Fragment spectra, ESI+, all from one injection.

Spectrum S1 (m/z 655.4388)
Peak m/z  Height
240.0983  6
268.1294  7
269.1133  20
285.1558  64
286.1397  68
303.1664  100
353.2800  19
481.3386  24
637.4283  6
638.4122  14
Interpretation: No confident formula. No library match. It comes off at 1211 s.

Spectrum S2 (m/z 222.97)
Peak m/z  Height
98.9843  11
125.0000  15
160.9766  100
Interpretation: Reads as calcium adduct ion (CaC8H6NO2Cl+). It comes off at 1224 s.

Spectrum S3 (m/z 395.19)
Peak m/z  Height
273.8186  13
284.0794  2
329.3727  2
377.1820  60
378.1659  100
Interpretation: No confident formula. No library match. It comes off at 1231 s.

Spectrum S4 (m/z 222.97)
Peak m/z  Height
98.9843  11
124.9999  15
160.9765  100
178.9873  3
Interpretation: Reads as calcium adduct ion (CaC8H6NO2Cl+). It comes off at 1238 s.

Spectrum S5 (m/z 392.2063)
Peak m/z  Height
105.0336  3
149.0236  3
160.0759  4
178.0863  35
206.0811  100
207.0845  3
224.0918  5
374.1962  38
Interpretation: No confident formula. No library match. It comes off at 1167 s.

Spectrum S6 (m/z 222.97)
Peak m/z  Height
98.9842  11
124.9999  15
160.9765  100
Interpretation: Reads as calcium adduct ion (CaC8H6NO2Cl+). It comes off at 1214 s.

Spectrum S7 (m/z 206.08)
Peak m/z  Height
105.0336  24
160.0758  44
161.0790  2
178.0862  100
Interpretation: No confident formula. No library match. It comes off at 1168 s.

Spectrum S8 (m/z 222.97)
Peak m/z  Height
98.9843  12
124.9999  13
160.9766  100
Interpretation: Reads as calcium adduct ion (CaC8H6NO2Cl+). It comes off at 1229 s.

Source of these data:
Species named by the depositors: Bacteria
Instrument: LTQ Orbitrap
Method: LTQ Orbitrap positive mode
Strain: isolate KP077
Material: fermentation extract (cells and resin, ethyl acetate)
Medium: ISP-2 broth with sea salt
Data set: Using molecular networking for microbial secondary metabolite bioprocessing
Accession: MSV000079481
